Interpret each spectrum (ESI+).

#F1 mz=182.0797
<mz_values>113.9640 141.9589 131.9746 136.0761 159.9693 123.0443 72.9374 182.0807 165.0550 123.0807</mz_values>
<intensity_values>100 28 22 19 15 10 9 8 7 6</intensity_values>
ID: By mass alone: 136.0761 C8H10NO+, 123.0807 C8H11O+, 123.0443 C7H7O2+. No formula scored well. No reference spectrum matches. tR 0.6 min.

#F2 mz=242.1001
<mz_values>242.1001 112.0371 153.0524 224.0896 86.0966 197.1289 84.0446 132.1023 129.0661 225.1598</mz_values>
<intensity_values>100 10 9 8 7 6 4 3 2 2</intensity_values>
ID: [M+Na]+ of C9H17NO5, probably pantothenic acid, CC(C)(CO)C(O)C(=O)NCCC(=O)O. tR 0.6 min.
Assigned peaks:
242.1001 = precursor
224.0896 = C9H15NNaO4+ loss of H2O
153.0524 = C6H10NaO3+ loss of C3H7NO2
132.1023 = C6H14NO2+
112.0371 = C3H7NNaO2+
86.0966 = C5H12N+
84.0446 = C4H6NO+
Structure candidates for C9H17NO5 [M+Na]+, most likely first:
pantothenic acid, CC(C)(CO)C(O)C(=O)NCCC(=O)O (77%)
other (23%)

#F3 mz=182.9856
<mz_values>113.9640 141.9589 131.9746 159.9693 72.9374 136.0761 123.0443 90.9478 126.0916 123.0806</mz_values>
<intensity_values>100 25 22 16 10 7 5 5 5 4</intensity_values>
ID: Reads as inorganic or metal-containing ion. tR 0.6 min.

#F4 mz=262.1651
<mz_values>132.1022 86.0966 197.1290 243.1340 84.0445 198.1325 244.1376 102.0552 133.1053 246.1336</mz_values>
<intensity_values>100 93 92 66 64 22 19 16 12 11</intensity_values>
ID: C12H24NO5+; most likely C12H23NO5 as [M+H]+. No structure assigned. A better scan would help confirm this. tR 0.7 min.
Assigned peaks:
246.1336 = C11H20NO5+ loss of CH4
132.1022 = C6H14NO2+
102.0552 = C4H8NO2+
86.0966 = C5H12N+
84.0445 = C4H6NO+

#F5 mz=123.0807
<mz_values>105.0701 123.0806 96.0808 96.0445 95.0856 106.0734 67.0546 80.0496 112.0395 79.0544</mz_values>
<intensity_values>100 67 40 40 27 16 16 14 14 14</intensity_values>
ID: C8H11O+; most likely C8H10O as [M+H]+. No structure assigned. tR 0.7 min.
Assigned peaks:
123.0806 = precursor
105.0701 = C8H9+ loss of H2O
95.0856 = C7H11+ loss of CO
79.0544 = C6H7+ loss of C2H4O
67.0546 = C5H7+ loss of C3H4O

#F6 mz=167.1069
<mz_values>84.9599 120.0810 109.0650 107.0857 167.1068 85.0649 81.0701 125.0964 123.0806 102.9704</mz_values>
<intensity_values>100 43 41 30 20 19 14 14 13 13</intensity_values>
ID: Losses from the precursor: C2H2O to 125.0964, C2H4O2 to 107.0857. By mass alone: 125.0964 C8H13O+, 123.0806 C8H11O+, 120.0810 C8H10N+, 109.0650 C7H9O+, 107.0857 C8H11+, 85.0649 C5H9O+, 81.0701 C6H9+. No formula scored well. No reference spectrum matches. tR 0.8 min.

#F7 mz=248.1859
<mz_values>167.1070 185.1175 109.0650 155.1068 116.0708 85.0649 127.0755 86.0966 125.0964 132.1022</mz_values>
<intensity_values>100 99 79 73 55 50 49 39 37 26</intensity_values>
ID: Tentative composition C12H26NO4+. tR 0.8 min.
Assigned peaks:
185.1175 = C10H17O3+ loss of C2H9NO
167.1070 = C10H15O2+ loss of C2H11NO2
155.1068 = C9H15O2+ loss of C3H11NO2
127.0755 = C7H11O2+
125.0964 = C8H13O+
109.0650 = C7H9O+
85.0649 = C5H9O+

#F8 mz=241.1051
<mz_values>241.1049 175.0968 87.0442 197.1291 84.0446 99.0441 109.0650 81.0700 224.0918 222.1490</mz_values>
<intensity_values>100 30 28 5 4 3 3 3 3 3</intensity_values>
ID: Tentative composition C10H18NaO5+. This spectrum alone may not be enough to confirm it. tR 0.8 min.
Assigned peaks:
241.1049 = precursor
175.0968 = C8H15O4+ loss of C2H3NaO
109.0650 = C7H9O+
99.0441 = C5H7O2+
87.0442 = C4H7O2+
81.0700 = C6H9+

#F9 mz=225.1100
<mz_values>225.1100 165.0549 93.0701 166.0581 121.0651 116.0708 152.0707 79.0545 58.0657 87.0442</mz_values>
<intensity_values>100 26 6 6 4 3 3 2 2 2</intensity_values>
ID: The ion is C10H18NaO4+. A better scan would help confirm this. tR 0.8 min.

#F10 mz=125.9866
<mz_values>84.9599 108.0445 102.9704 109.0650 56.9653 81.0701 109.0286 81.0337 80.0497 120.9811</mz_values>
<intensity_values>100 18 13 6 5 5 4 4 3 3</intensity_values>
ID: Probably not a sample metabolite as such: calcium adduct ion, CaC3H4NO2+. tR 0.8 min.

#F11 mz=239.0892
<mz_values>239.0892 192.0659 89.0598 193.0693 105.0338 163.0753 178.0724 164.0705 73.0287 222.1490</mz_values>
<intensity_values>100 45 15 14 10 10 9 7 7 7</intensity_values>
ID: The ion is C10H16NaO5+. Another ion of the same compound would help confirm this. tR 0.8 min.

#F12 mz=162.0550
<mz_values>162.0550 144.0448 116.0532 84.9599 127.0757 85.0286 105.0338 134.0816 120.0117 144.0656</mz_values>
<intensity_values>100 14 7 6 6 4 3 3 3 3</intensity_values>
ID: Losses from the precursor: H2O to 144.0448. No formula scored well. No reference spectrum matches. tR 0.8 min.

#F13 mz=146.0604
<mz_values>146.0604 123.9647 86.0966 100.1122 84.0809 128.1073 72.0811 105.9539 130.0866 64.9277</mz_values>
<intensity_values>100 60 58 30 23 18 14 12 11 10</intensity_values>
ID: Tentative composition C9H8NO+. Some main peaks are unassigned, so the spectrum may be mixed. tR 0.8 min.

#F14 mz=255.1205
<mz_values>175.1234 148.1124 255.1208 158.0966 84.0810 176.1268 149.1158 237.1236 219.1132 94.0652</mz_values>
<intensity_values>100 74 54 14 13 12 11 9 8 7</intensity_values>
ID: By mass alone: 158.0966 C11H12N+, 148.1124 C10H14N+, 94.0652 C6H8N+, 84.0810 C5H10N+. No formula scored well. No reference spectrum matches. tR 0.9 min.

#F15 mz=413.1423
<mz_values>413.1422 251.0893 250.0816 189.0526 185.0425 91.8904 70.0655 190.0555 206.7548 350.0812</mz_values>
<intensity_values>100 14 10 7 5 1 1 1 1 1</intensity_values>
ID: Tentatively COc1cc(CC(O)CO)cc(OC)c1OC1OC(CO)C(O)C(O)C1O or a related isomer (C17H26O10, [M+Na]+). tR 0.9 min.
Assigned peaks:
413.1422 = precursor
251.0893 = C11H16NaO5+
250.0816 = C11H15NaO5+•
189.0526 = C9H10NaO3+
185.0425 = C6H10NaO5+
Structure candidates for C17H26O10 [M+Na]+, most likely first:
COc1cc(CC(O)CO)cc(OC)c1OC1OC(CO)C(O)C(O)C1O (61%)
other (39%)

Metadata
Source: Homo sapiens
Mass spectrometer: Q Exactive
Study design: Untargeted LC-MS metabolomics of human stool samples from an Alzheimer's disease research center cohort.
Material: stool
Project: U19 Stanford ADRC Samples
Tags: metabolomics, stool samples
Accession: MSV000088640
